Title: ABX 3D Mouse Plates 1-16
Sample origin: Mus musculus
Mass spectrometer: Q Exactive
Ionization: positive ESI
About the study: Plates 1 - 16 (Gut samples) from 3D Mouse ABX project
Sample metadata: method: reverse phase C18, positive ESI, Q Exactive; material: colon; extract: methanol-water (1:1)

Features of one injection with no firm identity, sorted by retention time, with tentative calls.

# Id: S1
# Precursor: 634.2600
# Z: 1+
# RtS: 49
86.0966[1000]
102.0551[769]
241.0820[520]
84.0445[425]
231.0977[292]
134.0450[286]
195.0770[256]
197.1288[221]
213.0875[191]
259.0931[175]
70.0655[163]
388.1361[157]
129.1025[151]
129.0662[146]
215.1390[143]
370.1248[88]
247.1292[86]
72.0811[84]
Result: By mass alone: 129.0662 C5H9N2O2+, 102.0551 C4H8NO2+, 86.0966 C5H12N+, 84.0445 C4H6NO+, 72.0811 C4H10N+, 70.0655 C4H8N+. Formula: undetermined. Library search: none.

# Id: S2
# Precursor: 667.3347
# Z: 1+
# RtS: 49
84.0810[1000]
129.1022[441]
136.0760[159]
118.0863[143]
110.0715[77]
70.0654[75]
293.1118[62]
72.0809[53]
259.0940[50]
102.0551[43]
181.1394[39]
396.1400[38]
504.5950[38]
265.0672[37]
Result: By mass alone: 136.0760 C8H10NO+, 118.0863 C5H12NO2+, 110.0715 C5H8N3+, 84.0810 C5H10N+, 72.0809 C4H10N+, 70.0654 C4H8N+. Formula: undetermined. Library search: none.

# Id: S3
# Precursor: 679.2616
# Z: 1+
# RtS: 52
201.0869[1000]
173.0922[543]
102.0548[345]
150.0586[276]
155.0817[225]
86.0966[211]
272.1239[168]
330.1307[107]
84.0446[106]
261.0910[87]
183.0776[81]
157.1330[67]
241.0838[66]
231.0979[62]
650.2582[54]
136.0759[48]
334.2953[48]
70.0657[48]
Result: By mass alone: 173.0922 C7H13N2O3+, 155.0817 C7H11N2O2+, 102.0548 C4H8NO2+, 86.0966 C5H12N+, 84.0446 C4H6NO+. Formula: undetermined. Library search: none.

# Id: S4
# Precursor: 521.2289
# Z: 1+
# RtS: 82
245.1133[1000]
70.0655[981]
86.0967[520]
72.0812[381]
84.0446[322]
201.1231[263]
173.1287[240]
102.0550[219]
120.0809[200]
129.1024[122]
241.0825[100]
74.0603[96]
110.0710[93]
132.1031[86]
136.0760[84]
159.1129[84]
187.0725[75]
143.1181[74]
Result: By mass alone: 173.1287 C8H17N2O2+, 159.1129 C7H15N2O2+, 143.1181 C7H15N2O+, 136.0760 C8H10NO+, 120.0809 C8H10N+, 110.0710 C5H8N3+, 102.0550 C4H8NO2+, 86.0967 C5H12N+, 84.0446 C4H6NO+, 74.0603 C3H8NO+, 72.0812 C4H10N+, 70.0655 C4H8N+. Formula candidates: C29H33N2O7+ 0.21; C24H38N2NaO7S+ 0.14. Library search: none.

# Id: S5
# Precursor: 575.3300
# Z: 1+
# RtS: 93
70.0655[1000] C4H8N+
86.0965[771] C5H12N+
72.0810[500] C4H10N+
169.0969[340] C8H13N2O2+
575.3287[224] C27H43N8O6+ precursor
84.0812[214] C5H10N+
201.1236[206] C9H17N2O3+
155.0821[200] C7H11N2O2+
136.0759[200] C8H10NO+
102.0552[195] C4H8NO2+
147.0767[181] C5H11N2O3+
217.0815[177] C8H13N2O5+
84.0443[168] C4H6NO+
217.1178[162] C9H17N2O4+
303.1451[117] C15H19N4O3+
244.1300[109]
120.0808[108] C8H10N+
129.1021[94]
Result: C27H43N8O6+; most likely C27H42N8O6 as [M+H]+. No structure assigned. Class: Polypeptides. A better scan would help confirm this. Confidence 0.85.

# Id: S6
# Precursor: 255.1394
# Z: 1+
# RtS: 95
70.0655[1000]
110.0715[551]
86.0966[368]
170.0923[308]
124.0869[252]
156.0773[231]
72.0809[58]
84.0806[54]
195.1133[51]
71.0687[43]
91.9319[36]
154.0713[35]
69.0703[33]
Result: By mass alone: 124.0869 C6H10N3+, 110.0715 C5H8N3+, 86.0966 C5H12N+, 72.0809 C4H10N+, 70.0655 C4H8N+. Formula: undetermined. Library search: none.

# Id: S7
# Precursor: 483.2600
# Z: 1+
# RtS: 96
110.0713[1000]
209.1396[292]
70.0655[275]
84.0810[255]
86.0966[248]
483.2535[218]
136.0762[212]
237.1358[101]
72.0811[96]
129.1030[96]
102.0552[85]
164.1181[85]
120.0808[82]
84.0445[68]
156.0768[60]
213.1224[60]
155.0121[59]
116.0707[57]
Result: By mass alone: 164.1181 C9H14N3+, 156.0768 C6H10N3O2+, 136.0762 C8H10NO+, 120.0808 C8H10N+, 116.0707 C5H10NO2+, 110.0713 C5H8N3+, 102.0552 C4H8NO2+, 86.0966 C5H12N+, 84.0810 C5H10N+, 84.0445 C4H6NO+, 72.0811 C4H10N+, 70.0655 C4H8N+. Formula candidates: C26H35N4O5+ 0.13. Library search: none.

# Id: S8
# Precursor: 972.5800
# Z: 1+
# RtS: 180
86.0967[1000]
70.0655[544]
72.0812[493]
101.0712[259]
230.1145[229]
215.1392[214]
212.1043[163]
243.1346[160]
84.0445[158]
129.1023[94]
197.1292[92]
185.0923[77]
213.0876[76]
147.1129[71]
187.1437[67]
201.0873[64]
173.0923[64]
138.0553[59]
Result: By mass alone: 173.0923 C7H13N2O3+, 147.1129 C6H15N2O2+, 138.0553 C7H8NO2+, 101.0712 C4H9N2O+, 86.0967 C5H12N+, 84.0445 C4H6NO+, 72.0812 C4H10N+, 70.0655 C4H8N+. Formula: undetermined. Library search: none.
